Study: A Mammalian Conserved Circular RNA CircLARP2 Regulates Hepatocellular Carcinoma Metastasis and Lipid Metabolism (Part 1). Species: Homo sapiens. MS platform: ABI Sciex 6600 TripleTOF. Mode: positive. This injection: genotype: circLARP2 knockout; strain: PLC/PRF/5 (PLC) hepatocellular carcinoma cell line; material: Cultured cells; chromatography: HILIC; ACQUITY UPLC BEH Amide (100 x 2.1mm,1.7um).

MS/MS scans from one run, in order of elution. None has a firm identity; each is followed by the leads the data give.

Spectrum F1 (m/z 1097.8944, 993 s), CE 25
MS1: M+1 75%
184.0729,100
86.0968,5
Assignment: Tentatively CCC=CCC=CCC=CCC=CCC=CCC=CCCCCCCCCC(=O)NC(COP(=O)([O-])OCC[N+](C)(C)C)C(C=CCCCCCCCCCCCC)OC(=O)CCCCCCCCCCCCCCCC or a related isomer (C67H121N2O7P, [M+H]+).
Peaks: 86.0968 C5H12N+; 184.0729 C5H15NO4P+

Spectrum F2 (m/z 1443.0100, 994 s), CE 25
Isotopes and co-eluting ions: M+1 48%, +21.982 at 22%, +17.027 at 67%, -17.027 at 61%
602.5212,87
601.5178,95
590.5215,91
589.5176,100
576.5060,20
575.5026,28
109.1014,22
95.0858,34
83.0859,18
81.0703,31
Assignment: Low-mass fragments fit 109.1014 C8H13+, 95.0858 C7H11+, 83.0859 C6H11+, 81.0703 C6H9+. Formula: undetermined. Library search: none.

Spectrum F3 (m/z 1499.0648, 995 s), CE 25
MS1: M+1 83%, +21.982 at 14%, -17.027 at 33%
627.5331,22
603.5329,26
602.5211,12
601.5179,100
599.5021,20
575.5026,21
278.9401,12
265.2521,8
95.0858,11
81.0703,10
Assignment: Ion formula probably C83H154NO17P2+. Some main peaks are unassigned, so the spectrum may be mixed.

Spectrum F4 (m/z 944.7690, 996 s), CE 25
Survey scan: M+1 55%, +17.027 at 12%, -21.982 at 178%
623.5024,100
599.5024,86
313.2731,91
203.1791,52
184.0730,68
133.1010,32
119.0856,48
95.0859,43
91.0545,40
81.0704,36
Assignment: Low-mass fragments fit 133.1010 C10H13+, 119.0856 C9H11+, 95.0859 C7H11+, 91.0545 C7H7+, 81.0704 C6H9+. Formula: undetermined. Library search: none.

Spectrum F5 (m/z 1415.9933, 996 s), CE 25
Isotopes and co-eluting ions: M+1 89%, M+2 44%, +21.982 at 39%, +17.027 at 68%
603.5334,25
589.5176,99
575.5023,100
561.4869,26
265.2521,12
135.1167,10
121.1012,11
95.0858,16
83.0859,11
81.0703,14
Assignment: Low-mass fragments fit 135.1167 C10H15+, 121.1012 C9H13+, 95.0858 C7H11+, 83.0859 C6H11+, 81.0703 C6H9+. Formula: undetermined. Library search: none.

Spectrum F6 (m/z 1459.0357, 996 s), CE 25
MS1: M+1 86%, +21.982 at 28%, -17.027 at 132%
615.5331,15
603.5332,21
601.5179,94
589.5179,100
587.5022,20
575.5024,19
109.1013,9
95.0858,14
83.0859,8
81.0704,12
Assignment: Low-mass fragments fit 109.1013 C8H13+, 95.0858 C7H11+, 83.0859 C6H11+, 81.0704 C6H9+. Formula: undetermined. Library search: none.

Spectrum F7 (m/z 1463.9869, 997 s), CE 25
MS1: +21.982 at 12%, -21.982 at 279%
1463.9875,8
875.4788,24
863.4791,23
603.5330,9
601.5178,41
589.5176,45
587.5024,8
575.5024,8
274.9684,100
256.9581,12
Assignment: Formula: undetermined. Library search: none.

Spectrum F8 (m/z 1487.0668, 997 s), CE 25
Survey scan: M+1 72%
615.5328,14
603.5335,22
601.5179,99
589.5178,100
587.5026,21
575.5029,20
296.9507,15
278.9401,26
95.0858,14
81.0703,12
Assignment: Low-mass fragments fit 95.0858 C7H11+, 81.0703 C6H9+. Formula: undetermined. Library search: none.

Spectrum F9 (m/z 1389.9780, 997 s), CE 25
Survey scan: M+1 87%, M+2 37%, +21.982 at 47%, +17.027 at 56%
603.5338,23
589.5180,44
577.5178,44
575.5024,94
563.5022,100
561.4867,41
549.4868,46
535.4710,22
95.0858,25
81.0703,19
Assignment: Low-mass fragments fit 95.0858 C7H11+, 81.0703 C6H9+. Formula: undetermined. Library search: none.

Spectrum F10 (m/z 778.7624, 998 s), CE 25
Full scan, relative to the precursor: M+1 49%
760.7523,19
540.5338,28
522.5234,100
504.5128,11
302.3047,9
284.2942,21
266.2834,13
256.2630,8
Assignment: Ion C50H100NO4+, likely [M+H]+ of C50H99NO4; structure open.
Possible structures for C50H99NO4 [M+H]+ (probability): CCCCCCCCCCCCCCCC(=O)NC(COC(=O)CCCCCCCCCCCCCCC)C(O)CCCCCCCCCCCCCCC (in silico), p=0.20; not listed, p=0.80
Peaks: 256.2630 C16H34NO+; 284.2942 C18H38NO+; 302.3047 C18H40NO2+; 504.5128 C34H66NO+; 522.5234 C34H68NO2+; 540.5338 C34H70NO3+; 760.7523 C50H98NO3+

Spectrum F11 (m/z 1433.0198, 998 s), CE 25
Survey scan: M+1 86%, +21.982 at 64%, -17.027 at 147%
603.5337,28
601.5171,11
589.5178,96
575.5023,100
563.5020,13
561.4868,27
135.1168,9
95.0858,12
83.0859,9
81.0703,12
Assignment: Low-mass fragments fit 135.1168 C10H15+, 95.0858 C7H11+, 83.0859 C6H11+, 81.0703 C6H9+. Formula: undetermined. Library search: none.

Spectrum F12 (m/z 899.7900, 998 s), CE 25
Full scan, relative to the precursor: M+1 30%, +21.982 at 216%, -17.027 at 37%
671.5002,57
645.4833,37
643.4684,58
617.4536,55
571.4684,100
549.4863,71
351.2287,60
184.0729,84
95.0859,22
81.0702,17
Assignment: Low-mass fragments fit 95.0859 C7H11+, 81.0702 C6H9+. Formula: undetermined. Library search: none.

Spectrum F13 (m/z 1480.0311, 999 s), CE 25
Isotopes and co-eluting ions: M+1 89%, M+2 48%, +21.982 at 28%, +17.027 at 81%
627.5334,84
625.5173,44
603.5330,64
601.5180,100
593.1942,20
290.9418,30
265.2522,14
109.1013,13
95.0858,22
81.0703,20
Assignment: Low-mass fragments fit 109.1013 C8H13+, 95.0858 C7H11+, 81.0703 C6H9+. Formula: undetermined. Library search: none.

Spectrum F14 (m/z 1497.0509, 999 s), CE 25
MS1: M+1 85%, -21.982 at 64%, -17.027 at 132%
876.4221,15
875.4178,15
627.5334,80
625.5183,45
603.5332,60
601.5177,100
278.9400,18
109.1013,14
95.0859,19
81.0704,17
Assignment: Ion formula probably C83H152NO17P2+. Some main peaks are unassigned, so the spectrum may be mixed.

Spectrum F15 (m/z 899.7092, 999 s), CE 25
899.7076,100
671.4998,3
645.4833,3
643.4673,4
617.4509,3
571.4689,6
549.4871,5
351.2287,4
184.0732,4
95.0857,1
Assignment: Low-mass fragments fit 95.0857 C7H11+. Formula: undetermined. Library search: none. The spectrum may be mixed.

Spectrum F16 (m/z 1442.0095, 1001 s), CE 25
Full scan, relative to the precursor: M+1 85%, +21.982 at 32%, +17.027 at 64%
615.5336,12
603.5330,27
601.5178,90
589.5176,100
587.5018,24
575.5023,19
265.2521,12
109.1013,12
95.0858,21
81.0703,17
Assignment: Low-mass fragments fit 109.1013 C8H13+, 95.0858 C7H11+, 81.0703 C6H9+. Formula: undetermined. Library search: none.

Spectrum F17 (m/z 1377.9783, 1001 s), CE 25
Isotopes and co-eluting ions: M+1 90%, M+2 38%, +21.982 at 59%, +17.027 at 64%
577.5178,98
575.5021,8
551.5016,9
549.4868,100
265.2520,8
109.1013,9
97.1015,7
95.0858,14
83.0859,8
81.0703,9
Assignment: Ion formula probably C75H143O17P2+. Some main peaks are unassigned, so the spectrum may be mixed.

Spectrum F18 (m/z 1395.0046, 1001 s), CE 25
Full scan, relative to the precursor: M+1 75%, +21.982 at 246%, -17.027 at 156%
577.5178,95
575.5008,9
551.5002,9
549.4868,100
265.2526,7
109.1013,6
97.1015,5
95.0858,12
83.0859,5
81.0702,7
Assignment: Ion formula probably C75H146NO17P2+. Some main peaks are unassigned, so the spectrum may be mixed.

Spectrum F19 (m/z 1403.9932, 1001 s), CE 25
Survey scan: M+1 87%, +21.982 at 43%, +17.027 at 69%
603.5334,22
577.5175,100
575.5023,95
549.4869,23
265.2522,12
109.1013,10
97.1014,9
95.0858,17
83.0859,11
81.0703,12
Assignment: The ion is C77H145O17P2+. Some main peaks are unassigned, so the spectrum may be mixed.

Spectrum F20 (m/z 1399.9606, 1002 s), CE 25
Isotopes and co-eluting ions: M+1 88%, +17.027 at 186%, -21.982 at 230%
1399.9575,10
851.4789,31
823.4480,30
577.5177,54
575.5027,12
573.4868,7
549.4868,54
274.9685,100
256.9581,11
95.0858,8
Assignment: Ion formula probably C77H141O17P2+. This spectrum alone may not be enough to confirm it. Some main peaks are unassigned, so the spectrum may be mixed.

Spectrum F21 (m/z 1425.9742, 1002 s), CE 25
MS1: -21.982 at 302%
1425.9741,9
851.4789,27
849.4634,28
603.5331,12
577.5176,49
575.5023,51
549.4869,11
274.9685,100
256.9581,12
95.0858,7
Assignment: Ion formula probably C77H144NaO17P2+. Some main peaks are unassigned, so the spectrum may be mixed.

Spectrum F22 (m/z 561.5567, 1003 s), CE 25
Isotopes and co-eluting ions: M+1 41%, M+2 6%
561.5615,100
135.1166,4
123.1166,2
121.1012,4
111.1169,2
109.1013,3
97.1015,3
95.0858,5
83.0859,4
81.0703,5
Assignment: Low-mass fragments fit 135.1166 C10H15+, 123.1166 C9H15+, 121.1012 C9H13+, 111.1169 C8H15+, 109.1013 C8H13+, 97.1015 C7H13+, 95.0858 C7H11+, 83.0859 C6H11+, 81.0703 C6H9+. Tentative formulas, best first: C36H74NaO2+, score 0.13. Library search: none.

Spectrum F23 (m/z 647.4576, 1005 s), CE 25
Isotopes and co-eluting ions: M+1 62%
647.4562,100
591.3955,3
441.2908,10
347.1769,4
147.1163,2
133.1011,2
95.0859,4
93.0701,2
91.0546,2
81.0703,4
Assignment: Ion C42H64O3P+, likely [M+H]+ of C42H63O3P; structure open. Class: Benzene and substituted derivatives. A better scan would help confirm this.
Possible structures for C42H63O3P [M+H]+ (probability): Irgafos 168, CC(C)(C)c1ccc(OP(Oc2ccc(C(C)(C)C)cc2C(C)(C)C)Oc2ccc(C(C)(C)C)cc2C(C)(C)C)c(C(C)(C)C)c1, p=0.38; tris(3,5-ditert-butylphenyl) phosphite, CC(C)(C)c1cc(OP(Oc2cc(C(C)(C)C)cc(C(C)(C)C)c2)Oc2cc(C(C)(C)C)cc(C(C)(C)C)c2)cc(C(C)(C)C)c1, p=0.03; not listed, p=0.59
Peaks: 81.0703 C6H9+; 91.0546 C7H7+; 93.0701 C7H9+; 95.0859 C7H11+; 133.1011 C10H13+; 147.1163 C11H15+; 347.1769 C20H28O3P+; 591.3955 C38H56O3P+; 647.4562 C42H64O3P+ precursor

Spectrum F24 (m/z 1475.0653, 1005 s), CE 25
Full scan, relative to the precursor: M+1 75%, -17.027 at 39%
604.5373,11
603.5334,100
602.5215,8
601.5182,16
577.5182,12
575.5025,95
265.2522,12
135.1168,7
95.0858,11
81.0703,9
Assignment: The ion is C81H154NO17P2+. Some main peaks are unassigned, so the spectrum may be mixed.

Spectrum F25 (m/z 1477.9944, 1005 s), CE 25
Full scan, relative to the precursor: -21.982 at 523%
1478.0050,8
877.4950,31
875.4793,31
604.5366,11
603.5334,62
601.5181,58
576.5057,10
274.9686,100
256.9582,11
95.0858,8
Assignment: Ion formula probably C81H146NaO17P2+. The selected precursor is its M+2 isotope peak.

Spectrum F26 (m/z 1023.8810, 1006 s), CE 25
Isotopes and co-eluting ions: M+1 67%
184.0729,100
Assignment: Tentatively CCCCCCCCC=CCCCCCC(=O)NC(COP(=O)([O-])OCC[N+](C)(C)C)C(C=CCCCCCCCCCCC)OC(=O)CCCCCCCCCCCCCCCCCCCCCCC or a related isomer (C61H119N2O7P, [M+H]+).
Peaks: 184.0729 C5H15NO4P+

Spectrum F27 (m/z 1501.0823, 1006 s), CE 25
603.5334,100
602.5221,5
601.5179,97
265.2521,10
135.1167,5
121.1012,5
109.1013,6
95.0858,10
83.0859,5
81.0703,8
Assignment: Ion formula probably C83H156NO17P2+. Some main peaks are unassigned, so the spectrum may be mixed.

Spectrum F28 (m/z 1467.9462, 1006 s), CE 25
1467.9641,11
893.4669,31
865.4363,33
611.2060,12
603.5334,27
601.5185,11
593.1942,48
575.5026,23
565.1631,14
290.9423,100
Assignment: Formula: undetermined. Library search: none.

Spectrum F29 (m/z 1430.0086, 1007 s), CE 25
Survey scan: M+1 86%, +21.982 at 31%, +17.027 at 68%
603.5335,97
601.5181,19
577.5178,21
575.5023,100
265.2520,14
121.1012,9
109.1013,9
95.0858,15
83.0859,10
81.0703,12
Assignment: The ion is C79H147O17P2+. Some main peaks are unassigned, so the spectrum may be mixed.

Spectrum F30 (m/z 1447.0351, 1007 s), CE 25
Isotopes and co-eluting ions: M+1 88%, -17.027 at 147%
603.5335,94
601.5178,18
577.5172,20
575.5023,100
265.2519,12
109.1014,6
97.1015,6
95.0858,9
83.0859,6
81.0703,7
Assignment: The ion is C79H150NO17P2+. Some main peaks are unassigned, so the spectrum may be mixed.
